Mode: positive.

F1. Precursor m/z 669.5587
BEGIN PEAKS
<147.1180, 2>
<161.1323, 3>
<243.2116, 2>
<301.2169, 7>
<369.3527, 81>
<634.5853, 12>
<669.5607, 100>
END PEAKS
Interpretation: [M+H]+ of C47H72O2; a weak lead is CC(C=CC1=C(C)CCCC1(C)C)=CC=CC(C)=CC(=O)OC1CCC2(C)C(=CCC3C2CCC2(C)C(C(C)CCCC(C)C)CCC32)C1 or something close to it. RT 535 s.
Annotated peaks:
- 669.5607 = precursor
- 369.3527 = C27H45+
- 301.2169 = C20H29O2+
- 161.1323 = C12H17+
Structure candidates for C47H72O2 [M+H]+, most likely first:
- 26% CC(C=CC1=C(C)CCCC1(C)C)=CC=CC(C)=CC(=O)OC1CCC2(C)C(=CCC3C2CCC2(C)C(C(C)CCCC(C)C)CCC32)C1
- 11% CC(C=CC1=C(C)CCCC1(C)C)=CC=CC(C)=CC(=O)OC1CCC2(C)C(=CCC3C4CC(C(C)CCCC(C)C)CC4(C)CCC32)C1
- 63% not listed

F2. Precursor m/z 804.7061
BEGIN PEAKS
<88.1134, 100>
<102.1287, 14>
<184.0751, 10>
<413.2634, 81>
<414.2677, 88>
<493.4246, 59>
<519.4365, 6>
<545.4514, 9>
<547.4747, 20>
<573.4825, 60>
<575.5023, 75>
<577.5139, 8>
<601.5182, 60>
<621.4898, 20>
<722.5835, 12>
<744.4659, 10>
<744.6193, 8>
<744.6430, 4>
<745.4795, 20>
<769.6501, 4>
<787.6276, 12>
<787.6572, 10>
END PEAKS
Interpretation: The ion is C50H94NO6+. A better scan would help confirm this. RT 539 s.

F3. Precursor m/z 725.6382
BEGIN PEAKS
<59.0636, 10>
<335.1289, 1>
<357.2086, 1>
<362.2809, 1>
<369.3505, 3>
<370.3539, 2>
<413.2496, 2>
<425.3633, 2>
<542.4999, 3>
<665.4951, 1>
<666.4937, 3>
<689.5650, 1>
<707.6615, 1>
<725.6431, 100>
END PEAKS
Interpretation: The ion is C43H85N2O6+. This ion alone may not settle the call. RT 545 s.

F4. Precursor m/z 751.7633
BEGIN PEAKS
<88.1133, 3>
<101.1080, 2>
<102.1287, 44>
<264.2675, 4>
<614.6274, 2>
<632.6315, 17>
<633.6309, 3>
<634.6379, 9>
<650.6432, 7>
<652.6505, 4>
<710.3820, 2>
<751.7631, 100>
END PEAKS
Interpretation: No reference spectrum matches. Formula candidates: C48H99N2O3+ 0.21. Low-mass fragments fit 102.1287 C6H16N+, 101.1080 C5H13N2+, 88.1133 C5H14N+. RT 534 s.

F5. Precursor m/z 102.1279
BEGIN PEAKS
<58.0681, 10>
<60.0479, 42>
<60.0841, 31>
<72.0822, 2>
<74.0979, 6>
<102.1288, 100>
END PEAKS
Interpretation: Best ion formula, uncertain: C6H16N+. RT 517 s.

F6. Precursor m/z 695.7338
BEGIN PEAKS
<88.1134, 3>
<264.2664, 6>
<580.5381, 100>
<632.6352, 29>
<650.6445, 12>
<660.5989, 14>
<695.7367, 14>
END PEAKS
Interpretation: Likely inorganic or metal-containing ion. RT 535 s.

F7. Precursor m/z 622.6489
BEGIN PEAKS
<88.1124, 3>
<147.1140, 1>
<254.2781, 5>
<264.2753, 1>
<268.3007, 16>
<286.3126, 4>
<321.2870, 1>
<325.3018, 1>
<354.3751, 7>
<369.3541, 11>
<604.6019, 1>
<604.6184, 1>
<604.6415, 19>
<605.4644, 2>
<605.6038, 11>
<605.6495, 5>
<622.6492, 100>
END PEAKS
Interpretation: Ion C41H84NO2+, likely [M+H]+ of C41H83NO2; structure open. A better scan would help confirm this. RT 548 s.
Annotated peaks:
- 622.6492 = precursor
- 604.6415 = C41H82NO+ loss of H2O
- 354.3751 = C23H48NO+
- 286.3126 = C18H40NO+
- 268.3007 = C18H38N+
- 88.1124 = C5H14N+

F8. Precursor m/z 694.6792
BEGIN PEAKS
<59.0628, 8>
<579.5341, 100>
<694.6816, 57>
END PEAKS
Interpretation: Likely inorganic or metal-containing ion. RT 520 s.

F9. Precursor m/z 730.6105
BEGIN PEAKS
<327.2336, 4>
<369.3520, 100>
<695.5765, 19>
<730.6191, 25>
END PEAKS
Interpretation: Probably CE 22:6;O, C49H76O3, as [M+NH4]+. RT 548 s.
Annotated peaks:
- 730.6191 = precursor
- 695.5765 = C49H75O2+ loss of H2O + NH3
- 369.3520 = C27H45+

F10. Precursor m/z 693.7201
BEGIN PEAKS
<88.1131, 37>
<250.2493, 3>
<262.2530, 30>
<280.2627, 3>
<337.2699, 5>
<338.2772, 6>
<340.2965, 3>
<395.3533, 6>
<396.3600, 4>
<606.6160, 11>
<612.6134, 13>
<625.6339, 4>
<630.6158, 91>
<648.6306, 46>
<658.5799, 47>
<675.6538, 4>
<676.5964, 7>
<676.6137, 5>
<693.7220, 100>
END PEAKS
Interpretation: Likely inorganic or metal-containing ion. A better scan would help confirm this. RT 515 s.

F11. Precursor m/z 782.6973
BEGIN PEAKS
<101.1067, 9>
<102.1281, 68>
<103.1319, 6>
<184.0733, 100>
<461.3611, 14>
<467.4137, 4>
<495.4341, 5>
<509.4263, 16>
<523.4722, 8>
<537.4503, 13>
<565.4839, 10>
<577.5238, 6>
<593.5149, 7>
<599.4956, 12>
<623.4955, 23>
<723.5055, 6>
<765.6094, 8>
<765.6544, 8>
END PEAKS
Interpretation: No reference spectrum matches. No confident formula. Low-mass fragments fit 102.1281 C6H16N+, 101.1067 C5H13N2+. RT 523 s.

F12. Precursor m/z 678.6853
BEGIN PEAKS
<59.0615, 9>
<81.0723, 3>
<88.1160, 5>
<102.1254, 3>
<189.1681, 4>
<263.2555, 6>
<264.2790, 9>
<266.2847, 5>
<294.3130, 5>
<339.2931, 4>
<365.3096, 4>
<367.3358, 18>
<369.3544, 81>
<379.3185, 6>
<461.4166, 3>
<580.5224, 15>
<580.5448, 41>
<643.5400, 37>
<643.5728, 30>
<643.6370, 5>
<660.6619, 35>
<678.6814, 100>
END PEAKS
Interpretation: Likely inorganic or metal-containing ion. A better scan would help confirm this. RT 528 s.

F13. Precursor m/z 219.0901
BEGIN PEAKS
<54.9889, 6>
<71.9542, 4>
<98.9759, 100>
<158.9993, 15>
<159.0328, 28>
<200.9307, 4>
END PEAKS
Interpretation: Likely metal adduct ion. RT 532 s.

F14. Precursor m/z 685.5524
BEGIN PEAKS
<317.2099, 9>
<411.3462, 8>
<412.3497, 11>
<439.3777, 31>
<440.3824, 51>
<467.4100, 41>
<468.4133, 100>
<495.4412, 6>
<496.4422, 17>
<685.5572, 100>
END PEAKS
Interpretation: The ion is C45H74NaO3+. This ion alone may not settle the call. Much of the strong signal is not assigned to this ion. RT 543 s.

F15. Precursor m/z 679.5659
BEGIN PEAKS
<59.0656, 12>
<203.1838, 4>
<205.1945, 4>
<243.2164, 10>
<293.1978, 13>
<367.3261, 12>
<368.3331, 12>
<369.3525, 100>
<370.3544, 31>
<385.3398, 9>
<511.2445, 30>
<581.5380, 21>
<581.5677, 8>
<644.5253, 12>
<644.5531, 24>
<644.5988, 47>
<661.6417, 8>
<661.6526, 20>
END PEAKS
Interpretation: Best ion formula, uncertain: C45H75O4+. A better scan would help confirm this. RT 528 s.

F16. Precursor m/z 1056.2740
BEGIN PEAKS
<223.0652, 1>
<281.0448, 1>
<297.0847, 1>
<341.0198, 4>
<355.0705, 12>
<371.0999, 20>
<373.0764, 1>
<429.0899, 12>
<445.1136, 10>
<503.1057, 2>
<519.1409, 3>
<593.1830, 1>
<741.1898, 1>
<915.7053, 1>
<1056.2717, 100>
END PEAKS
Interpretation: Likely siloxane background ion. RT 519 s.

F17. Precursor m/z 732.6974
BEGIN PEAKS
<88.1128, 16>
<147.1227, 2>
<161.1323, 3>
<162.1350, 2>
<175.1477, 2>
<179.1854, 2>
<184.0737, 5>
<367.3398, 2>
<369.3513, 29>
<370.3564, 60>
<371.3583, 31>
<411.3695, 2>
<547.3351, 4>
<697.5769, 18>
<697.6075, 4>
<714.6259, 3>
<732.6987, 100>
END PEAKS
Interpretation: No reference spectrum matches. No confident formula. Low-mass fragments fit 161.1323 C12H17+, 88.1128 C5H14N+. RT 546 s.

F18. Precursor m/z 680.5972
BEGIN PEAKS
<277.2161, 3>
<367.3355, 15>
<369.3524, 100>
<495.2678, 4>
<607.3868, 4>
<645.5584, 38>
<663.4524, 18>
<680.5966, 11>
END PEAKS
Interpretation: Ion C45H78NO3+, likely [M+NH4]+ of C45H74O3; structure open. Likely class: Steroids and steroid derivatives. RT 543 s.
Annotated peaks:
- 680.5966 = precursor
- 645.5584 = C45H73O2+ loss of H2O + NH3
- 369.3524 = C27H45+
- 367.3355 = C27H43+

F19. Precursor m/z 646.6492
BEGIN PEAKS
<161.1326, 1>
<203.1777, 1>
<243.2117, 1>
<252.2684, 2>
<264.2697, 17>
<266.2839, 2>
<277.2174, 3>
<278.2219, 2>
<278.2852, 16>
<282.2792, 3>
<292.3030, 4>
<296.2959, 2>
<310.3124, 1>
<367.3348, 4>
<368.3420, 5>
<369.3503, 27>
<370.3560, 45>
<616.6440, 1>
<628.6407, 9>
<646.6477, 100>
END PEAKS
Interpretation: Best ion formula, uncertain: C43H84NO2+. RT 542 s.

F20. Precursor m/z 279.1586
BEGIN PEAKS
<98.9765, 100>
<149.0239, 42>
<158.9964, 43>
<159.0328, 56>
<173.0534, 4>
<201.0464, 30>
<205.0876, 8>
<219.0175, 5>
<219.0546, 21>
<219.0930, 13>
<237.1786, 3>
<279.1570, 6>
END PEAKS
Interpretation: Likely calcium adduct ion: CaC10H27N2O4+. RT 527 s.

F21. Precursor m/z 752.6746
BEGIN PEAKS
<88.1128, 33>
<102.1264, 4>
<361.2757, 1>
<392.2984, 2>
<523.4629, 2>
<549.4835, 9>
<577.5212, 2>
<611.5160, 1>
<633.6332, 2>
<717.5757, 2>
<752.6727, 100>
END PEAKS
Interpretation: Best ion formula, uncertain: C46H90NO6+. RT 528 s.
Annotated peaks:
- 752.6727 = precursor
- 577.5212 = C37H69O4+ loss of C9H21NO2

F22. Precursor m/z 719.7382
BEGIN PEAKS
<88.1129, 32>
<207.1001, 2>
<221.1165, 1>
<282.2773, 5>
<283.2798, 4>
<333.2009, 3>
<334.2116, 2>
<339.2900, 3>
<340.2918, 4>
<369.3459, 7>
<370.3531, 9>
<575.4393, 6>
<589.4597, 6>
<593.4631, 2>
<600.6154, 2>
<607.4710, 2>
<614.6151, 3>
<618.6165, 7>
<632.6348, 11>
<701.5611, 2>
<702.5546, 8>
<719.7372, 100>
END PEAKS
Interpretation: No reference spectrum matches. Formula candidates: C47H95N2O2+ 0.21. Low-mass fragments fit 88.1129 C5H14N+. RT 515 s.

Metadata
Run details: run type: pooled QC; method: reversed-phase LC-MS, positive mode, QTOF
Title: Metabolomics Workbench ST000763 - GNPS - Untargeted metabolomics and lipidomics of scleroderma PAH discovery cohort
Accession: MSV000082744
